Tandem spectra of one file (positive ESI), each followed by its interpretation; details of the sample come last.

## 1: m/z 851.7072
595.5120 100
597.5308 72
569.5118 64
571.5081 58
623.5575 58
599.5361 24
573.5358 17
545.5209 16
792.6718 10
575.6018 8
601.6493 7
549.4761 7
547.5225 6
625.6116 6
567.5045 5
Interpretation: Best ion formula, uncertain: C53H96NaO6+. Likely class: Glycerolipids. This scan alone may not settle the call. Confidence 0.90. Eluted at 69.9 min.
Assigned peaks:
- 569.5118 C35H69O5+
- 599.5361 C38H72NaO3+
- 623.5575 C37H76NaO5+
- 625.6116 C40H81O4+

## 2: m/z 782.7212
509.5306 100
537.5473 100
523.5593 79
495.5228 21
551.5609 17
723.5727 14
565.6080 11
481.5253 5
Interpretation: The ion is C48H96NO6+. This scan alone may not settle the call. Confidence 0.90. Eluted at 70.0 min.
Assigned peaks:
- 509.5306 C34H69O2+

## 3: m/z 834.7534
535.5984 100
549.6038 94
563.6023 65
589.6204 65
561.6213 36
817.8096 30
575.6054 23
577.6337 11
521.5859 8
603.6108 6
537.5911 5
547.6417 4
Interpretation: Best ion formula, uncertain: C52H100NO6+. This scan alone may not settle the call. Eluted at 70.0 min.

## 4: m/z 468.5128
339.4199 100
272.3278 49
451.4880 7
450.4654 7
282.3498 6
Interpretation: The ion is C31H66NO+. This scan alone may not settle the call. Some main peaks are unassigned, so the spectrum may be mixed. Eluted at 70.1 min.

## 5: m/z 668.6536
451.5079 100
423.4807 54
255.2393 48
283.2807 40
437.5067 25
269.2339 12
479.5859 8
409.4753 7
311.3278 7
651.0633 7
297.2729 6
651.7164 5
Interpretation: The ion is C42H86NO4+. This scan alone may not settle the call. Eluted at 70.1 min.

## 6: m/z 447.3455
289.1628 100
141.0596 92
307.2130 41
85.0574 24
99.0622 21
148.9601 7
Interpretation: Best ion formula, uncertain: C28H47O4+. This scan alone may not settle the call. Some main peaks are unassigned, so the spectrum may be mixed. Eluted at 70.3 min.

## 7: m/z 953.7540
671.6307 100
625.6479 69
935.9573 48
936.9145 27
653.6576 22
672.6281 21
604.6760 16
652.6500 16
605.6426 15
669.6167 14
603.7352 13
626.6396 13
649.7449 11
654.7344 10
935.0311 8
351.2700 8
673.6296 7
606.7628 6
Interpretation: Best ion formula, uncertain: C61H102NaO6+. Eluted at 70.3 min.
Assigned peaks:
- 625.6479 C41H85O3+

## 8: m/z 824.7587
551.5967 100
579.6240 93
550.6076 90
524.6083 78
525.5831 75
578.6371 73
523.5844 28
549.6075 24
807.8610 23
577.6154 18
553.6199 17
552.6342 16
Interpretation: Best ion formula, uncertain: C51H100NO6+. What was isolated is the M+2 isotope of that ion. Eluted at 70.4 min.

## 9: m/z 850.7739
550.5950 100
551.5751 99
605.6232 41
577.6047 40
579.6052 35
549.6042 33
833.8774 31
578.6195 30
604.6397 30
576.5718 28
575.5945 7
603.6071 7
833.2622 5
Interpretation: Best ion formula, uncertain: C53H102NO6+. What was isolated is the M+2 isotope of that ion. Eluted at 70.4 min.

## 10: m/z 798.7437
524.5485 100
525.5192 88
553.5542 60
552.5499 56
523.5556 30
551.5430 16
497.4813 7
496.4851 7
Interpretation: Best ion formula, uncertain: C49H98NO6+. What was isolated is the M+2 isotope of that ion. Eluted at 70.4 min.

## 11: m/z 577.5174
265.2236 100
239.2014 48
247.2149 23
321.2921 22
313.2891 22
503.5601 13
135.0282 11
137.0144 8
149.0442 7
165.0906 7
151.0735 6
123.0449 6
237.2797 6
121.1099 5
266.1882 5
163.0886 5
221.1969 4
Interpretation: The ion is C37H69O4+. This scan alone may not settle the call. Eluted at 70.4 min.

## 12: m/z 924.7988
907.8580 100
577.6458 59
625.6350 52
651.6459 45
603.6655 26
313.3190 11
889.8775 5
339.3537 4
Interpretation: Best ion formula, uncertain: C59H106NO6+. Eluted at 70.4 min.

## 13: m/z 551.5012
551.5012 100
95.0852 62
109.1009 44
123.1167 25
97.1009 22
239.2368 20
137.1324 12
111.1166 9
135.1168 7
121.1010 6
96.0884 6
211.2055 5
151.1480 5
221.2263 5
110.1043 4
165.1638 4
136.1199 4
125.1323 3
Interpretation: Best ion formula, uncertain: C35H67O4+. This scan alone may not settle the call. Confidence 0.78. Eluted at 70.4 min.
Assigned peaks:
- 95.0852 C7H11+
- 97.1009 C7H13+
- 109.1009 C8H13+
- 111.1166 C8H15+
- 121.1010 C9H13+
- 123.1167 C9H15+
- 125.1323 C9H17+
- 135.1168 C10H15+
- 137.1324 C10H17+
- 151.1480 C11H19+
- 165.1638 C12H21+
- 211.2055 C14H27O+
- 221.2263 C16H29+
- 239.2368 C16H31O+
- 551.5012 C35H67O4+ (precursor)

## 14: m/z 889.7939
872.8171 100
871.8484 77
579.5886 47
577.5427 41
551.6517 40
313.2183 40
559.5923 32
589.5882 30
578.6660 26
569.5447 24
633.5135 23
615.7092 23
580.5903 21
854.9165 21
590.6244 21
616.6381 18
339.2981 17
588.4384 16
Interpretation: Best ion formula, uncertain: C55H105N2O6+. This ion alone may not settle the call. Eluted at 70.4 min.

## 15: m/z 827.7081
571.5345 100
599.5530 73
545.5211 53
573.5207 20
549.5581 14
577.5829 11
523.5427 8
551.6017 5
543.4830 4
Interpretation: The ion is C51H96NaO6+. This scan alone may not settle the call. Eluted at 70.4 min.

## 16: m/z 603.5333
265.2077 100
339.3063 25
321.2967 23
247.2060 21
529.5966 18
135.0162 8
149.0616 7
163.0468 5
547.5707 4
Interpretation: Best ion formula, uncertain: C39H71O4+. Some main peaks are unassigned, so the spectrum may be mixed. Eluted at 70.5 min.

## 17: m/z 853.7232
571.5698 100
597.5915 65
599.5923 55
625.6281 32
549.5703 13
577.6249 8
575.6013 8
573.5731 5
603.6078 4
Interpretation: The ion is C53H98NaO6+. This scan alone may not settle the call. Eluted at 70.5 min.

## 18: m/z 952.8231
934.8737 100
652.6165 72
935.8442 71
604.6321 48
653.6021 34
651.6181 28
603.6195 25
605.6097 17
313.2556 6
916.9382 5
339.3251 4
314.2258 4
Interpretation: Best ion formula, uncertain: C61H108NO6+. What was isolated is the M+2 isotope of that ion. Eluted at 70.5 min.

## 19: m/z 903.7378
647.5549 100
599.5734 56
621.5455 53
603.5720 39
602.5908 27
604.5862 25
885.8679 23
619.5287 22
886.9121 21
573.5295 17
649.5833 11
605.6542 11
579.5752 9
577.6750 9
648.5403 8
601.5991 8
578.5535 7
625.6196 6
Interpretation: Best ion formula, uncertain: C57H100NaO6+. This scan alone may not settle the call. Eluted at 70.5 min.

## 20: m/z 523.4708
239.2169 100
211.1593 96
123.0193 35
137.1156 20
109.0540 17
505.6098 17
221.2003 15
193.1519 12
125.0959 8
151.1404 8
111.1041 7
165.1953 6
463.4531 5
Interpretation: The ion is C33H63O4+. This scan alone may not settle the call. Eluted at 70.6 min.

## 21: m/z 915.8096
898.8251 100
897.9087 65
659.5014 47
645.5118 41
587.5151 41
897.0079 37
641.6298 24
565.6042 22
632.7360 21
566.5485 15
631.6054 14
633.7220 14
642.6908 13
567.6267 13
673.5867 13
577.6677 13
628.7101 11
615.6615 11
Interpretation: Best ion formula, uncertain: C57H107N2O6+. This ion alone may not settle the call. Eluted at 70.6 min.

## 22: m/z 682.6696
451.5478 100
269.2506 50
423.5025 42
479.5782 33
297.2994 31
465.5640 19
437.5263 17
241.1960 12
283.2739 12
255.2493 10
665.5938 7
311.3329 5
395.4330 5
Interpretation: Best ion formula, uncertain: C43H88NO4+. This scan alone may not settle the call. Eluted at 70.6 min.

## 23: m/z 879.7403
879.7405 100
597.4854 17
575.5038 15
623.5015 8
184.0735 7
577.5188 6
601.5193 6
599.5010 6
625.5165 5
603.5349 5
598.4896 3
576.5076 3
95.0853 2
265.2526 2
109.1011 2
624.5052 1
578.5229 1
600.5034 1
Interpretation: Low-mass fragments fit 109.1011 C8H13+, 95.0853 C7H11+. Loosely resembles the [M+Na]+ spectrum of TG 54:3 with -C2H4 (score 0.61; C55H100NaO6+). Eluted at 70.6 min.

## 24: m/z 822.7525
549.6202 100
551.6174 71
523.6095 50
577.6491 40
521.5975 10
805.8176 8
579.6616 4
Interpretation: Best ion formula, uncertain: C51H100NO6+. This scan alone may not settle the call. Eluted at 70.6 min.

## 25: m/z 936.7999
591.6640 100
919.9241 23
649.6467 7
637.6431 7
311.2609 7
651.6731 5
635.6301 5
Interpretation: Best ion formula, uncertain: C60H106NO6+. Eluted at 70.7 min.

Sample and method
Organism or sample type: Homo sapiens
Instrument: LTQ Orbitrap Velos
Time: 12 hours
Method: lipidomics, positive mode
Treatment: MERS-CoV expressing RFP infection
Material: Calu-3 2B4 cells
Project: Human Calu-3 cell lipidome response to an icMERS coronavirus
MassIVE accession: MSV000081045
